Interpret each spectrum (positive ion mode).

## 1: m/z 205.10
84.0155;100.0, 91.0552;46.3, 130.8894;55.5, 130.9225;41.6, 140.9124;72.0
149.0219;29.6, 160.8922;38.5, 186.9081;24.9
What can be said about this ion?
Reads as inorganic or metal-containing ion. This scan alone may not settle the call. Estimated probability 0.78. Retention time: 0.8 min.

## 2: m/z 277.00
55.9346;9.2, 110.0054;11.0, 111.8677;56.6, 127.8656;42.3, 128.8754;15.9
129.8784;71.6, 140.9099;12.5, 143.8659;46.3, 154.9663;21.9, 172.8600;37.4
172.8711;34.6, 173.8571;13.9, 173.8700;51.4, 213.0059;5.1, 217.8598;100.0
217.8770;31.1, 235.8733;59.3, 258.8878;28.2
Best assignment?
Reads as inorganic or metal-containing ion. This scan alone may not settle the call. Estimated probability 0.78. Retention time: 0.8 min.

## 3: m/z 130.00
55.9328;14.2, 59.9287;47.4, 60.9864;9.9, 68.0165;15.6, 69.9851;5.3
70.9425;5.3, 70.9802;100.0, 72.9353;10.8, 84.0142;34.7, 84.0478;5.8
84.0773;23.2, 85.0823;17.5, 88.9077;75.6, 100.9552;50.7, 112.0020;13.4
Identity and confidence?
Reads as inorganic or metal-containing ion. Estimated probability 0.80. Retention time: 0.9 min.

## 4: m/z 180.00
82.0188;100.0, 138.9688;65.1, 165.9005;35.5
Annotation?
Reads as inorganic or metal-containing ion. This scan alone may not settle the call. Estimated probability 0.78. Retention time: 0.9 min.

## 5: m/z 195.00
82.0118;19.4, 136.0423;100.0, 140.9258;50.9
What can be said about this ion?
Reads as inorganic or metal-containing ion. This scan alone may not settle the call. Estimated probability 0.78. Retention time: 0.9 min.

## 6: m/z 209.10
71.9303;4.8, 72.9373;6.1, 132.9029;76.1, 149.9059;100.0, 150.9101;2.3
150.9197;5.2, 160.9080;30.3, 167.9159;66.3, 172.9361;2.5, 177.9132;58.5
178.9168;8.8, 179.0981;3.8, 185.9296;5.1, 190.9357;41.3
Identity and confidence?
Reads as inorganic or metal-containing ion. Estimated probability 0.80. Retention time: 0.9 min.

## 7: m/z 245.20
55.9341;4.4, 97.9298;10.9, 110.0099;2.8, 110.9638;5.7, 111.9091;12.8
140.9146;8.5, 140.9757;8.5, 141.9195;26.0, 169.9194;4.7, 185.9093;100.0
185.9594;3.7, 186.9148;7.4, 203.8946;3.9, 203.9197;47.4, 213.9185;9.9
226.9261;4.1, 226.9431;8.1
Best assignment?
Reads as inorganic or metal-containing ion. Estimated probability 0.80. Retention time: 0.9 min.

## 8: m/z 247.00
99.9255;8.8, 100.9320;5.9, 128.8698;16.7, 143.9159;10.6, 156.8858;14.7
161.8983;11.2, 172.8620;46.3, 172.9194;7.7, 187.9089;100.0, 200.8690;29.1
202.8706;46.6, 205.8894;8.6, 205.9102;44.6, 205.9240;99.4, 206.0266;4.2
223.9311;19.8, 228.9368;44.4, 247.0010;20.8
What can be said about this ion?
Reads as inorganic or metal-containing ion. Estimated probability 0.80. Retention time: 0.9 min.

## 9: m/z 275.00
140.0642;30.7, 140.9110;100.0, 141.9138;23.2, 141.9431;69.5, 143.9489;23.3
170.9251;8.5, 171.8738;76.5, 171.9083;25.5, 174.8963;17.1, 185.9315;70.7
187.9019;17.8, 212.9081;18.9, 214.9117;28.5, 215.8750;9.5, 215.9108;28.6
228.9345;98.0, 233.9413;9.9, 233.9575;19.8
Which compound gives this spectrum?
Reads as inorganic or metal-containing ion. This scan alone may not settle the call. Estimated probability 0.78. Retention time: 0.9 min.

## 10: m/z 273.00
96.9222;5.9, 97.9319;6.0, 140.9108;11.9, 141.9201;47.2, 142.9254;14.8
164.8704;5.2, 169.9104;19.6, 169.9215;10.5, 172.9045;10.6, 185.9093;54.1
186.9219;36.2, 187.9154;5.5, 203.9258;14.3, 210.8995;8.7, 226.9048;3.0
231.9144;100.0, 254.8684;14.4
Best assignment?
Reads as inorganic or metal-containing ion. Estimated probability 0.80. Retention time: 0.9 min.

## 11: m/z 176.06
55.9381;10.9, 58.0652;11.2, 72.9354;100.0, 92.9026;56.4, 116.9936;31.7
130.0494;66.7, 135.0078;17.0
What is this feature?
Reads as inorganic or metal-containing ion. This scan alone may not settle the call. Estimated probability 0.78. Retention time: 0.9 min.

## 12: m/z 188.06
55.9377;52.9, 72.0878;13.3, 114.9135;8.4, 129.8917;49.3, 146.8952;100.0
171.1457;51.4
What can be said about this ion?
Reads as inorganic or metal-containing ion. Estimated probability 0.80. Retention time: 0.9 min.

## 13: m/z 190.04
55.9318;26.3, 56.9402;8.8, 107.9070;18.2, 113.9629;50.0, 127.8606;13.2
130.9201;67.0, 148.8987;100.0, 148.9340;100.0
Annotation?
Reads as inorganic or metal-containing ion. Estimated probability 0.80. Retention time: 0.9 min.

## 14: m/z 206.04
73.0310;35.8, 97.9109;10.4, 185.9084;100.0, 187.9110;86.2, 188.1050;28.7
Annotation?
Reads as inorganic or metal-containing ion. This scan alone may not settle the call. Estimated probability 0.78. Retention time: 0.9 min.

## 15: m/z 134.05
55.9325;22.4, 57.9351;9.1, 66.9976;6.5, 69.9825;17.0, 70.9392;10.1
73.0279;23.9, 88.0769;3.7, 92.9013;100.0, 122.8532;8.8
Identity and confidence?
Reads as inorganic or metal-containing ion. This scan alone may not settle the call. Estimated probability 0.78. Retention time: 0.9 min.

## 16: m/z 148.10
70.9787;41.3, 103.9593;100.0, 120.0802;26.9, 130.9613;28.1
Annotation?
Reads as inorganic or metal-containing ion. This scan alone may not settle the call. Estimated probability 0.78. Retention time: 0.9 min.

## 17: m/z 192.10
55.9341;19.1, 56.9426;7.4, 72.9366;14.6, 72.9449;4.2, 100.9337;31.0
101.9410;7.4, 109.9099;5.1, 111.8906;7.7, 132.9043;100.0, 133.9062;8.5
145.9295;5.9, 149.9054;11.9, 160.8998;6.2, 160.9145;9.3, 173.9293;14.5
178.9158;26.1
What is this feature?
Reads as inorganic or metal-containing ion. Estimated probability 0.80. The spectrum may be mixed. Retention time: 0.9 min.

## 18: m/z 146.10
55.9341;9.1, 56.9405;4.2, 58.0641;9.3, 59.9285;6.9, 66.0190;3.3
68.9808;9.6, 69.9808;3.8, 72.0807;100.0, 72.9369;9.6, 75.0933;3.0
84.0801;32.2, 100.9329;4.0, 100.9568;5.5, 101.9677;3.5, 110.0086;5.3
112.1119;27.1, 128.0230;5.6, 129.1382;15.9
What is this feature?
Reads as inorganic or metal-containing ion. This scan alone may not settle the call. Estimated probability 0.78. Retention time: 0.9 min.

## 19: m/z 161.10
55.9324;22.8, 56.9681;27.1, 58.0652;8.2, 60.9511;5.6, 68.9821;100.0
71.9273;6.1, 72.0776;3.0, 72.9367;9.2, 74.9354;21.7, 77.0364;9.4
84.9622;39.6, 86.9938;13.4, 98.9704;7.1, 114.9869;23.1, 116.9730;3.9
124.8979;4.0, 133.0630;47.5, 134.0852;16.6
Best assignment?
Reads as inorganic or metal-containing ion. This scan alone may not settle the call. Estimated probability 0.78. Retention time: 0.9 min.

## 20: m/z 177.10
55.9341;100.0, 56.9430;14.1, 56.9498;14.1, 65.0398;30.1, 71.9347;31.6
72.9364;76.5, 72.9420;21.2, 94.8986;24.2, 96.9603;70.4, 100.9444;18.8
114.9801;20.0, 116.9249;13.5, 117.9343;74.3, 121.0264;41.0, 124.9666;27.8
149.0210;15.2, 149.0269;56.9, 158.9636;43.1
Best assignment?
Reads as inorganic or metal-containing ion. Estimated probability 0.80. Retention time: 0.9 min.

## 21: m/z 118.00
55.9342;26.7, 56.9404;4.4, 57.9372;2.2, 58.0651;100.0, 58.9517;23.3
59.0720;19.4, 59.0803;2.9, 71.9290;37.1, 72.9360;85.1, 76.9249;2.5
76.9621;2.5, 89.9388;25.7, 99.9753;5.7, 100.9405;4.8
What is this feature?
Reads as inorganic or metal-containing ion. Estimated probability 0.80. Retention time: 0.9 min.

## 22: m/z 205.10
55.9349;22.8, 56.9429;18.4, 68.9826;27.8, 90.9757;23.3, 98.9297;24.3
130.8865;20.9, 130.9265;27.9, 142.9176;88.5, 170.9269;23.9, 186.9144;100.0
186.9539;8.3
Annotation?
Reads as inorganic or metal-containing ion. This scan alone may not settle the call. Estimated probability 0.78. Retention time: 0.9 min.

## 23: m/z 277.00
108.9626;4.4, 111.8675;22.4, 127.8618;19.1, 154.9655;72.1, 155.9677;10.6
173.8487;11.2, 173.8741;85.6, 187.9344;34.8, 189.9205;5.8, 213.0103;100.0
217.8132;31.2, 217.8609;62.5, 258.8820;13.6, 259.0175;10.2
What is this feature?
Reads as inorganic or metal-containing ion. This scan alone may not settle the call. Estimated probability 0.78. Retention time: 0.9 min.

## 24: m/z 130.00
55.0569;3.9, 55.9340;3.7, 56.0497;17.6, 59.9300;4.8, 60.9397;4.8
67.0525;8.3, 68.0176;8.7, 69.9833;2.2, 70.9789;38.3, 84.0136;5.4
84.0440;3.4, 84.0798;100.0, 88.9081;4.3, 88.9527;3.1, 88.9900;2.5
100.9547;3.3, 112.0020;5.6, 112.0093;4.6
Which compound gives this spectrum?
Reads as inorganic or metal-containing ion. This scan alone may not settle the call. Estimated probability 0.78. Retention time: 0.9 min.

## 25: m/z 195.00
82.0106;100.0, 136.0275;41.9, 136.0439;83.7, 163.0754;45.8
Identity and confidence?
Reads as inorganic or metal-containing ion. This scan alone may not settle the call. Estimated probability 0.78. Retention time: 0.9 min.

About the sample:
Organism: Mus musculus
MS platform: ABI Sciex 5600 TripleTOF
This injection: genotype: Ahr heterozygous (Ahr+/-); material: serum; treatment: none (chow diet); chromatography: Reversed phase; ACQUITY UPLC BEH C18 (100 x 2.1mm,1.7um)
Project: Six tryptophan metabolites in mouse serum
